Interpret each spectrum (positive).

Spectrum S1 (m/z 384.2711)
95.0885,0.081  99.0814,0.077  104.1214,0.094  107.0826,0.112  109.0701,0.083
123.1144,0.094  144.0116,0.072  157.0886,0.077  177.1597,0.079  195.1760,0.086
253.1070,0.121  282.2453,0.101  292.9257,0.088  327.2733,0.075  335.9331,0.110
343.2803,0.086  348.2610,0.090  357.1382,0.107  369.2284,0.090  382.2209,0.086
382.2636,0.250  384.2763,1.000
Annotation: Best ion formula, uncertain: C21H38NO5+. This scan alone may not settle the call. It comes off at 4.0 min.

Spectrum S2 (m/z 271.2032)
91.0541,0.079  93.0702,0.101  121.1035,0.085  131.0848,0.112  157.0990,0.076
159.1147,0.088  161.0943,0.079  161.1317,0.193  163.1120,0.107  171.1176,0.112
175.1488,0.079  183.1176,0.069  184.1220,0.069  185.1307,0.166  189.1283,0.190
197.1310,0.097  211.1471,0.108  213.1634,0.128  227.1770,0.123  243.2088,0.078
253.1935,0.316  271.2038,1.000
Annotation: Best ion formula, uncertain: C19H27O+. It comes off at 4.0 min.
Assigned peaks: 91.0541: C7H7+ loss of C12H20O; 93.0702: C7H9+ loss of C12H18O; 131.0848: C10H11+ loss of C9H16O; 161.0943: C11H13O+ loss of C8H14; 161.1317: C12H17+ loss of C7H10O; 163.1120: C11H15O+ loss of C8H12; 171.1176: C13H15+ loss of C6H12O; 175.1488: C13H19+ loss of C6H8O; 183.1176: C14H15+ loss of C5H12O; 185.1307: C14H17+ loss of C5H10O; 189.1283: C13H17O+ loss of C6H10; 197.1310: C15H17+ loss of C4H10O; 211.1471: C16H19+ loss of C3H8O; 213.1634: C16H21+ loss of C3H6O; 227.1770: C17H23+ loss of C2H4O; 243.2088: C18H27+ loss of CO; 253.1935: C19H25+ loss of H2O; 271.2038: C19H27O+ (precursor)

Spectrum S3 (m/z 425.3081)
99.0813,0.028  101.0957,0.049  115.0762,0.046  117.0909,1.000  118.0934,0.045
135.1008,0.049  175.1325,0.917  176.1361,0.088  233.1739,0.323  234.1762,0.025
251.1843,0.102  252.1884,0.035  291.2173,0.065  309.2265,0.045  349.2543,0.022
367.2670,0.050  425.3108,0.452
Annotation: Tentatively PPG (7), CC(O)COC(C)COC(C)COC(C)COC(C)COC(C)COC(C)CO (C21H44O8, [M+H]+). Class: Organooxygen compounds. It comes off at 4.1 min.
Chance of each structure for C21H44O8 [M+H]+: 0.66 PPG (7), CC(O)COC(C)COC(C)COC(C)COC(C)COC(C)COC(C)CO; 0.07 CC(O)COCC(C)OCC(C)OCC(C)OCC(C)OCC(C)OCC(C)O; 0.06 OCCCOCCCOCCCOCCCOCCCOCCCOCCCO; 0.21 not listed
Assigned peaks: 101.0957: C6H13O+; 115.0762: C6H11O2+; 117.0909: C6H13O2+; 135.1008: C6H15O3+; 175.1325: C9H19O3+; 233.1739: C12H25O4+ loss of C9H20O4; 251.1843: C12H27O5+ loss of C9H18O3; 291.2173: C15H31O5+ loss of C6H14O3; 309.2265: C15H33O6+ loss of C6H12O2; 367.2670: C18H39O7+ loss of C3H6O; 425.3108: C21H45O8+ (precursor)

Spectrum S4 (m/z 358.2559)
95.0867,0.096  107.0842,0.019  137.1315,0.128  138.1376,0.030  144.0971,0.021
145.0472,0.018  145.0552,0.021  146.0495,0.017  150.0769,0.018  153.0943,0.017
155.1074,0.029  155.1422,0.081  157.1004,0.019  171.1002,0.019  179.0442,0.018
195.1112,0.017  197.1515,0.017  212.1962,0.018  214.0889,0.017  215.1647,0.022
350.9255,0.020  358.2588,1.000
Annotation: Best ion formula, uncertain: C19H36NO5+. This scan alone may not settle the call. It comes off at 4.1 min.
Assigned peaks: 95.0867: C7H11+; 107.0842: C8H11+; 137.1315: C10H17+; 150.0769: C5H12NO4+; 155.1074: C9H15O2+; 155.1422: C10H19O+; 157.1004: C12H13+; 171.1002: C9H15O3+ loss of C10H21NO2; 197.1515: C12H21O2+ loss of C7H15NO3; 215.1647: C12H23O3+ loss of C7H13NO2; 358.2588: C19H36NO5+ (precursor)

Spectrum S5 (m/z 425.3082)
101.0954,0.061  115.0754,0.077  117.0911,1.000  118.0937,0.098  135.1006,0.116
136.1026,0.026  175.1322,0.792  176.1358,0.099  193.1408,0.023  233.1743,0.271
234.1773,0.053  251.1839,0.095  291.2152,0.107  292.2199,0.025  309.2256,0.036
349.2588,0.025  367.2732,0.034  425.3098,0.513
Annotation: Tentatively PPG (7), CC(O)COC(C)COC(C)COC(C)COC(C)COC(C)COC(C)CO (C21H44O8, [M+H]+). Class: Organooxygen compounds. It comes off at 4.1 min.
Chance of each structure for C21H44O8 [M+H]+: 0.65 PPG (7), CC(O)COC(C)COC(C)COC(C)COC(C)COC(C)COC(C)CO; 0.07 CC(O)COCC(C)OCC(C)OCC(C)OCC(C)OCC(C)OCC(C)O; 0.06 OCCCOCCCOCCCOCCCOCCCOCCCOCCCO; 0.22 not listed
Assigned peaks: 101.0954: C6H13O+; 115.0754: C6H11O2+; 117.0911: C6H13O2+; 135.1006: C6H15O3+; 175.1322: C9H19O3+; 233.1743: C12H25O4+ loss of C9H20O4; 251.1839: C12H27O5+ loss of C9H18O3; 291.2152: C15H31O5+ loss of C6H14O3; 425.3098: C21H45O8+ (precursor)

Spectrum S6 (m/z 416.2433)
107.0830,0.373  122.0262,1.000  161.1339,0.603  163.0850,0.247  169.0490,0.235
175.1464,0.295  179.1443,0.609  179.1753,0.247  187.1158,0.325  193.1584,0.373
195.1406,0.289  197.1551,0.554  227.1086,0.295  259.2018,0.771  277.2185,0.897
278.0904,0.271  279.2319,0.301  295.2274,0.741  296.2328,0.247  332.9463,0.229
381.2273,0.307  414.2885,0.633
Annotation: C21H38NO5S+; most likely C21H37NO5S as [M+H]+. No structure assigned. This scan alone may not settle the call. It comes off at 4.2 min.
Assigned peaks: 122.0262: C3H8NO2S+; 161.1339: C12H17+; 169.0490: C8H9O4+; 175.1464: C13H19+; 179.1443: C12H19O+; 187.1158: C10H19OS+; 193.1584: C13H21O+; 197.1551: C12H21O2+; 279.2319: C18H31O2+ loss of C3H7NO3S; 295.2274: C18H31O3+ loss of C3H7NO2S

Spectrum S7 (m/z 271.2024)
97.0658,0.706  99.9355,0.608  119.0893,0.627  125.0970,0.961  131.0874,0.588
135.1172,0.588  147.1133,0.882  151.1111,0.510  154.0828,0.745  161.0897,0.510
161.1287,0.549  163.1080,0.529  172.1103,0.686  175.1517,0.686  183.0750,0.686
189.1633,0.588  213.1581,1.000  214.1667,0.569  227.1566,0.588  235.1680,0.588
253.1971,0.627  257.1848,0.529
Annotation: Formula candidates: C14H27N2O3+ 0.17. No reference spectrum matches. It comes off at 4.2 min.

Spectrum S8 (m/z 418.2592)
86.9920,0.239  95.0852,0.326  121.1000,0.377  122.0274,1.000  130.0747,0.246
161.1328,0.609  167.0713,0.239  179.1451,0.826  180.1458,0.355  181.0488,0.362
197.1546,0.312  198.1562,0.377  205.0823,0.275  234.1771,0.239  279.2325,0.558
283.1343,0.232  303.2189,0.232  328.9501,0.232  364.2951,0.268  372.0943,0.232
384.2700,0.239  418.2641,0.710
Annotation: Best ion formula, uncertain: C21H40NO5S+. This scan alone may not settle the call. It comes off at 4.2 min.
Assigned peaks: 95.0852: C7H11+; 121.1000: C9H13+; 122.0274: C3H8NO2S+; 161.1328: C12H17+; 167.0713: C9H11O3+; 179.1451: C12H19O+; 181.0488: C9H9O4+; 197.1546: C12H21O2+; 279.2325: C18H31O2+ loss of C3H9NO3S; 303.2189: C16H31O5+ loss of C5H9NS; 418.2641: C21H40NO5S+ (precursor)

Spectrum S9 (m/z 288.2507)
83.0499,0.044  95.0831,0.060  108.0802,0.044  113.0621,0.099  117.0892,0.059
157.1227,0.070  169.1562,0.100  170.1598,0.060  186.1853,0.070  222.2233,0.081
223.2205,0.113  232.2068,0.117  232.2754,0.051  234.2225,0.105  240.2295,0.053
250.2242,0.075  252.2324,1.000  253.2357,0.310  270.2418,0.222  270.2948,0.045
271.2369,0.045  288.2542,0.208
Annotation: Best ion formula, uncertain: C16H34NO3+. It comes off at 4.3 min.
Assigned peaks: 83.0499: C5H7O+; 108.0802: C7H10N+ loss of C9H24O3; 117.0892: C6H13O2+ loss of C10H21NO; 157.1227: C9H17O2+ loss of C7H17NO; 186.1853: C11H24NO+ loss of C5H10O2; 222.2233: C15H28N+ loss of CH6O3; 234.2225: C16H28N+ loss of 3 H2O; 240.2295: C15H30NO+ loss of CH4O2; 252.2324: C16H30NO+ loss of 2 H2O; 270.2418: C16H32NO2+ loss of H2O; 288.2542: C16H34NO3+ (precursor)

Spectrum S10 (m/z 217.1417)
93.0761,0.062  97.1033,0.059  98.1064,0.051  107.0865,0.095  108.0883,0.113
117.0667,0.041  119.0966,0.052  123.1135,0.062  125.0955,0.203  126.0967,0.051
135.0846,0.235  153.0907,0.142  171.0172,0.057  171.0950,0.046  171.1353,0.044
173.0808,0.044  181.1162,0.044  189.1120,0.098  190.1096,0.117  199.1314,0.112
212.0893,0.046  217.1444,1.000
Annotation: Best ion formula, uncertain: C11H21O4+. It comes off at 4.3 min.

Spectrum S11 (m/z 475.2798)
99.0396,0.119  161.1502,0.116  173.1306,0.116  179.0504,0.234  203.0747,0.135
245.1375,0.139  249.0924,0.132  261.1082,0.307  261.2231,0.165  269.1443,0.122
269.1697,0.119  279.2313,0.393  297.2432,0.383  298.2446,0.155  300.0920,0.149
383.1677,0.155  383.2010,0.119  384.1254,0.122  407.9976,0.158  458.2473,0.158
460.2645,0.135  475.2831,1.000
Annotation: Best ion formula, uncertain: C23H43N2O6S+. This scan alone may not settle the call. It comes off at 4.3 min.
Assigned peaks: 203.0747: C9H15O3S+; 297.2432: C18H33O3+ loss of C5H10N2O3S; 475.2831: C23H43N2O6S+ (precursor)

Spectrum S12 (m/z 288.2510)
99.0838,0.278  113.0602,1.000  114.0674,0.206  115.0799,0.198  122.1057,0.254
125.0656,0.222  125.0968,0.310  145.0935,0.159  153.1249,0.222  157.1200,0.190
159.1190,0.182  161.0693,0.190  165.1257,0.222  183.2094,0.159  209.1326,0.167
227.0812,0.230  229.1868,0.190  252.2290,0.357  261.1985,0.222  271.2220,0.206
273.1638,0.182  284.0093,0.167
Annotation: Best ion formula, uncertain: C16H34NO3+. This scan alone may not settle the call. Some main peaks are unassigned, so the spectrum may be mixed. It comes off at 4.3 min.

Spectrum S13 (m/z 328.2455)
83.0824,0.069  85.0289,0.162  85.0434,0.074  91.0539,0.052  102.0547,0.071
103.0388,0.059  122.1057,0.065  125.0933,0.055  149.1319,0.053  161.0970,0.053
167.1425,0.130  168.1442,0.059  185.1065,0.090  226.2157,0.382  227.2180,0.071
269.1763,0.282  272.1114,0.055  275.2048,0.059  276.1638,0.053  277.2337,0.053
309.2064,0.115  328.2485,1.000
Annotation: Composition C18H34NO4+; not identified further. This scan alone may not settle the call. It comes off at 4.3 min.

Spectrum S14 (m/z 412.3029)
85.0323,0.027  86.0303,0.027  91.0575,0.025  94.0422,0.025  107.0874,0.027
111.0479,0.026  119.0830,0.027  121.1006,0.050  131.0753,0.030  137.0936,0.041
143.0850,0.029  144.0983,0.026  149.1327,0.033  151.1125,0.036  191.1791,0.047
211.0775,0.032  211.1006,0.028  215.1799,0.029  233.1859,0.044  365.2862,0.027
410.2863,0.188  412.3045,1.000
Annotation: Best ion formula, uncertain: C23H42NO5+. This scan alone may not settle the call. It comes off at 4.4 min.

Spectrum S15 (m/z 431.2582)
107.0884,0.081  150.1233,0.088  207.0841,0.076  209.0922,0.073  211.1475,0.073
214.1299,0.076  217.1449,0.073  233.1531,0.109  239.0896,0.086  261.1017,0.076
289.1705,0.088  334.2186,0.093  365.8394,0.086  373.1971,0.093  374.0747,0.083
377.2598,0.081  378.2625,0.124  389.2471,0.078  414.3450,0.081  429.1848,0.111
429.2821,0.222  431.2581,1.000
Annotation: Losses from the precursor: C2H2O to 389.2471. Formula: undetermined. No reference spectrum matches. It comes off at 4.5 min.

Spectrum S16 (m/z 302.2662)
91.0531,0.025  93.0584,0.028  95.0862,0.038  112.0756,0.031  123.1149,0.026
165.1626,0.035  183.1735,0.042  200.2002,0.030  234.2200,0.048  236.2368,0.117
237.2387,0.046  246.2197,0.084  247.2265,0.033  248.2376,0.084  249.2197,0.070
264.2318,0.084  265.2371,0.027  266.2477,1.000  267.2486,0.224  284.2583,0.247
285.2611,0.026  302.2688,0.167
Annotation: A weak lead: SPB 17:1;O3, C17H35NO3, [M+H]+. It comes off at 4.5 min.
Assigned peaks: 183.1735: C12H23O+ loss of C5H13NO2; 234.2200: C16H28N+ loss of CH8O3; 236.2368: C16H30N+ loss of CH6O3; 248.2376: C17H30N+ loss of 3 H2O; 249.2197: C17H29O+ loss of 2 H2O + NH3; 266.2477: C17H32NO+ loss of 2 H2O; 284.2583: C17H34NO2+ loss of H2O; 302.2688: C17H36NO3+ (precursor)

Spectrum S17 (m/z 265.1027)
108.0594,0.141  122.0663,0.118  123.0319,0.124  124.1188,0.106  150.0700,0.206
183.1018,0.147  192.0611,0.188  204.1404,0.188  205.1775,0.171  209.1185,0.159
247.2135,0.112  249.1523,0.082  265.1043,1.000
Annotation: Best ion formula, uncertain: C12H18NaO5+. Another ion of the same compound would help confirm this. It comes off at 4.6 min.

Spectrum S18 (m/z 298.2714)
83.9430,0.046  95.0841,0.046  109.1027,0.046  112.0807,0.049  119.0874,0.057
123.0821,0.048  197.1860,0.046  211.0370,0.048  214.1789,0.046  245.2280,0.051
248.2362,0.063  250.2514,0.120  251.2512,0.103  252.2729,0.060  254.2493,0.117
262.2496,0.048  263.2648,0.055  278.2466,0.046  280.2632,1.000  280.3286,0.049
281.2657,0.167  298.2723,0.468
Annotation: C18H36NO2+; most likely C18H35NO2 as [M+H]+. No structure assigned. It comes off at 4.8 min.
Assigned peaks: 95.0841: C7H11+; 109.1027: C8H13+ loss of C10H23NO2; 119.0874: C9H11+ loss of C9H25NO2; 123.0821: C8H11O+ loss of C10H25NO; 214.1789: C12H24NO2+ loss of C6H12; 245.2280: C18H29+ loss of 2 H2O + NH3; 248.2362: C17H30N+ loss of CH6O2; 250.2514: C17H32N+ loss of CH4O2; 254.2493: C16H32NO+ loss of C2H4O; 280.2632: C18H34NO+ loss of H2O; 298.2723: C18H36NO2+ (precursor)

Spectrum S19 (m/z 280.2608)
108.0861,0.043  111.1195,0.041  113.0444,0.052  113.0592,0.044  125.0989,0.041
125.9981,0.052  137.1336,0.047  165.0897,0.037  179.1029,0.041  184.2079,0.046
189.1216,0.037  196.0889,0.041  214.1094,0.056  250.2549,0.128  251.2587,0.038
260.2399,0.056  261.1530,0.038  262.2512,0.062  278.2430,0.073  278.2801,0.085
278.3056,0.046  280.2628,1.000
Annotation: Best ion formula, uncertain: C18H34NO+. This scan alone may not settle the call. It comes off at 4.8 min.

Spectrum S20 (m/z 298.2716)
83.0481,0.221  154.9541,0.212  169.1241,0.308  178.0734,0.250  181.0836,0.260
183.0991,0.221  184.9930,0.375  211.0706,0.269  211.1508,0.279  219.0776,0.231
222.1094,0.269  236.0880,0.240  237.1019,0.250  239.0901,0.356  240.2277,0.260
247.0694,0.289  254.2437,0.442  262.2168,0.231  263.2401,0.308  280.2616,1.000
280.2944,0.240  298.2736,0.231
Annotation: Best ion formula, uncertain: C18H36NO2+. Some main peaks are unassigned, so the spectrum may be mixed. It comes off at 4.8 min.

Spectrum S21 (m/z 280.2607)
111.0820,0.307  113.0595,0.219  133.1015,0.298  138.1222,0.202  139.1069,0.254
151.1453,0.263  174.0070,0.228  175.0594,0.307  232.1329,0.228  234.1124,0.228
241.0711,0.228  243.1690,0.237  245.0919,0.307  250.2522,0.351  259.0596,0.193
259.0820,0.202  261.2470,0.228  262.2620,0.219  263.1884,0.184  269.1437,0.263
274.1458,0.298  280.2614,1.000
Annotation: Best ion formula, uncertain: C18H34NO+. This scan alone may not settle the call. Some main peaks are unassigned, so the spectrum may be mixed. It comes off at 4.8 min.

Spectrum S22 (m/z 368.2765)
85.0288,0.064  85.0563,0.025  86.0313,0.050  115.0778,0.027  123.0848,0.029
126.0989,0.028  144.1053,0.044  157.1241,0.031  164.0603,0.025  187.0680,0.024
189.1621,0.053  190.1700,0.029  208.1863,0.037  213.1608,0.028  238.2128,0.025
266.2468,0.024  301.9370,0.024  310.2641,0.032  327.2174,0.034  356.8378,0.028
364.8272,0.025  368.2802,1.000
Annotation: Best ion formula, uncertain: C21H38NO4+. This scan alone may not settle the call. It comes off at 4.9 min.

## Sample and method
Organism or sample type: Homo sapiens
Mass spectrometer: maXis
Method: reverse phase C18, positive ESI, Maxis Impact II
Clinical group: healthy
Material: skin swab, armpit
Time: Week 3
Project: Lululemon clothes study
Keywords: clothes, beauty
